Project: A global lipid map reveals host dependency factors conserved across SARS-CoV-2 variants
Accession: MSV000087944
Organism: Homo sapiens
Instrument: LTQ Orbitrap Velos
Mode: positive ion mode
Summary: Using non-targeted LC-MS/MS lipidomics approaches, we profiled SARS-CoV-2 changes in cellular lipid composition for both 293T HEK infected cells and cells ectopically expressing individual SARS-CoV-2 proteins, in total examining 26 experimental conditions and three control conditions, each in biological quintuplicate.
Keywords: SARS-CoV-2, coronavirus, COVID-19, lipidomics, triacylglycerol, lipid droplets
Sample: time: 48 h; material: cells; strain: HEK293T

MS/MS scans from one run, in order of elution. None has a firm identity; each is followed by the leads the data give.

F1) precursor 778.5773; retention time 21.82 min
strong (>30%): 364.2770 415.3383 [C31H43+]
medium (5-30%): 266.2927 390.2963 637.6425 760.5536
weak (<5%): 392.2427
Interpretation: Ion formula probably C45H81NO7P+. A better scan would help confirm this.

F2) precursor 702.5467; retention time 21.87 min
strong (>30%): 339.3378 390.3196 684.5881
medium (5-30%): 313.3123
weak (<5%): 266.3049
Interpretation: Ion formula probably C39H77NO7P+. A better scan would help confirm this. Much of the strong signal is not assigned to this ion.

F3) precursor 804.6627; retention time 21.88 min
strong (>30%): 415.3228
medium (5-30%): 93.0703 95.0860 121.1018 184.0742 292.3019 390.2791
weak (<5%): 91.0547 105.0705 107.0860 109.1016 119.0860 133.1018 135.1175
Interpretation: Small ions: 121.1018 C9H13+, 95.0860 C7H11+, 93.0703 C7H9+.

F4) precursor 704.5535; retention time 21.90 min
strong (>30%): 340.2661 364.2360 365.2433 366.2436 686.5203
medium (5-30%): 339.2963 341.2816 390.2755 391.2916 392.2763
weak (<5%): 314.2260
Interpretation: Ion formula probably C39H77NO7P+. The selected precursor is its M+2 isotope peak.

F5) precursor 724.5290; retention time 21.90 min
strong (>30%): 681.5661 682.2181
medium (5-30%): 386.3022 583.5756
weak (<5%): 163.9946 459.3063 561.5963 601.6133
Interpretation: Composition C39H76NNaO7P+; not identified further. A better scan would help confirm this. Much of the strong signal is not assigned to this ion.

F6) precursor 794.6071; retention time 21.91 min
strong (>30%): 146.9827 [C2H5NaO4P+] 184.0745 589.5591 [C39H73O3+] 611.5408 [C39H72NaO3+] 735.5341 [C41H77NaO7P+ (loss of C3H9N)]
medium (5-30%): 95.0861 [C7H11+] 97.1017 [C7H13+] 111.1175 [C8H15+] 653.5533 794.6080 [C44H86NNaO7P+ (precursor)]
weak (<5%): 109.1019 [C8H13+] 120.9668 125.1332 [C9H17+] 164.0092 307.3018 652.5361
Interpretation: Tentatively the lipid PC O-36:2 (C44H86NO7P, [M+Na]+).

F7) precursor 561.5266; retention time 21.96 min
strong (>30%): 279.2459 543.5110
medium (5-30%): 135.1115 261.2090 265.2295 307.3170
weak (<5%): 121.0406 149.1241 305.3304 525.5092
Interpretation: Ion formula probably C37H69O3+. A better scan would help confirm this. Much of the strong signal is not assigned to this ion.

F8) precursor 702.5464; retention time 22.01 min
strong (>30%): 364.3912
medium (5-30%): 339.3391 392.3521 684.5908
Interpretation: Ion formula probably C39H77NO7P+. A better scan would help confirm this.

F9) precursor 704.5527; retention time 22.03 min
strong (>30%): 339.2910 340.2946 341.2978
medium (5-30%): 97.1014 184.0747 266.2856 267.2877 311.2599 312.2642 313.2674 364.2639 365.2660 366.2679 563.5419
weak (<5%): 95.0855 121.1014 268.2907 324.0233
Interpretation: Ion formula probably C39H77NO7P+. The selected precursor is its M+2 isotope peak.

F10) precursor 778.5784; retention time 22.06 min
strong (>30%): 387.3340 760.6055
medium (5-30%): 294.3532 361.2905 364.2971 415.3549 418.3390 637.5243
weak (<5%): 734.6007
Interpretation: Ion formula probably C45H81NO7P+.

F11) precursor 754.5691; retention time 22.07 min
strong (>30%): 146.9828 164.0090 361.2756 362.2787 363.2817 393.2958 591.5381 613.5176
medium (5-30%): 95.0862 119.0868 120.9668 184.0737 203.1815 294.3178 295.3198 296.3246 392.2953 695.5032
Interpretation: Small ions: 119.0868 C9H11+, 95.0862 C7H11+.

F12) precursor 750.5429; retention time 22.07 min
strong (>30%): 120.9670 164.0096 [C2H8NNaO4P+] 587.5443 [C39H71O3+] 707.5040 [C39H73NaO7P+ (loss of C2H5N)]
medium (5-30%): 95.0862 [C7H11+] 145.9989 [C2H6NNaO3P+] 305.2862 [C21H37O+] 412.2616 [C20H40NNaO4P+] 441.2411 609.5262 750.5459 [C41H78NNaO7P+ (precursor)]
weak (<5%): 109.1020 121.1021 184.0748 265.2545 287.2755 443.2568 627.5366
Interpretation: Tentatively the lipid PE O-36:3 (C41H78NO7P, [M+Na]+). Another ion of the same compound would help confirm this.

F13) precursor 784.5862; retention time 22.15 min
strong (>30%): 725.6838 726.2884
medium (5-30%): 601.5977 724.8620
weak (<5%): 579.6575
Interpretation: Ion formula probably C42H84NNaO8P+. A better scan would help confirm this. Much of the strong signal is not assigned to this ion.

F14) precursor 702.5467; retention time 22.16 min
strong (>30%): 339.3148 364.2517 [C21H34NO4+] 392.2845
medium (5-30%): 311.2553 390.2838 684.5414
Interpretation: Ion formula probably C39H77NO7P+.

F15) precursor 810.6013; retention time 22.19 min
strong (>30%): 146.9829 [C2H5NaO4P+] 605.5551 [C39H73O4+] 627.5369
medium (5-30%): 751.5302 [C41H77NaO8P+ (loss of C3H9N)] 810.6042 [C44H86NNaO8P+ (precursor)]
Interpretation: Composition C44H86NNaO8P+; not identified further. A better scan would help confirm this.

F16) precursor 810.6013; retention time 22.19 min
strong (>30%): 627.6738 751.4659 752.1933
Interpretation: Ion formula probably C44H86NNaO8P+. A better scan would help confirm this. Much of the strong signal is not assigned to this ion.

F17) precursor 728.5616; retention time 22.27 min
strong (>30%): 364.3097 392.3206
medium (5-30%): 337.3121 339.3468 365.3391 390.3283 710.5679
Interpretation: Ion formula probably C41H79NO7P+. A better scan would help confirm this.

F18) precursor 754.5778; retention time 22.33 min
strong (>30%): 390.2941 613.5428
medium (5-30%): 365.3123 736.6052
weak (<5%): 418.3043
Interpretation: Ion formula probably C43H81NO7P+.

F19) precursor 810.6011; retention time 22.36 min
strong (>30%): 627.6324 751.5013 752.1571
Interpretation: Ion formula probably C44H86NNaO8P+. A better scan would help confirm this. Much of the strong signal is not assigned to this ion.

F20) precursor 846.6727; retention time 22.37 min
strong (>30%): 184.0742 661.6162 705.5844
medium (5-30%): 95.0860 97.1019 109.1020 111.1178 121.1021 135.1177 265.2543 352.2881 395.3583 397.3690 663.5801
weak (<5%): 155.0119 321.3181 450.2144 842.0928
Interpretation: Small ions: 135.1177 C10H15+, 121.1021 C9H13+, 111.1178 C8H15+, 109.1020 C8H13+, 97.1019 C7H13+, 95.0860 C7H11+.

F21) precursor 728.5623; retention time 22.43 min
strong (>30%): 364.3224 [C23H42NO2+]
medium (5-30%): 337.3010 365.3115 390.3123 392.2740 710.5596
Interpretation: Ion formula probably C41H79NO7P+.

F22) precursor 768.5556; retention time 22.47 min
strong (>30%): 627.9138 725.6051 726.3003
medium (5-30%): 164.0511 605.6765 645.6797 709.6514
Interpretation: Composition C41H80NNaO8P+; not identified further. A better scan would help confirm this. Much of the strong signal is not assigned to this ion.

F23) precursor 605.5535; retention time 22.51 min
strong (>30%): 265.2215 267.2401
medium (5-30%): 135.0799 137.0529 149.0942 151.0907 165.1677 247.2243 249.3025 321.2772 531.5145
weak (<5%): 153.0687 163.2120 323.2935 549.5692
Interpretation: Ion formula probably C39H73O4+. A better scan would help confirm this. Much of the strong signal is not assigned to this ion.

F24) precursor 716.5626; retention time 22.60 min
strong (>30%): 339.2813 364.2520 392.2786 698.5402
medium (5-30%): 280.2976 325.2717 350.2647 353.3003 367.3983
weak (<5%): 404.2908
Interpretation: Ion formula probably C40H79NO7P+.

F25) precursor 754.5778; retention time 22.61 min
strong (>30%): 363.3159 [C23H41NO2+•] 364.2860 [C22H38NO3+] 391.4271 736.5663 [C43H79NO6P+ (loss of H2O)]
medium (5-30%): 390.3844 613.4714
weak (<5%): 266.2667 294.3496 365.2681
Interpretation: Tentatively the lipid PE O-38:4 (C43H80NO7P, [M+H]+).
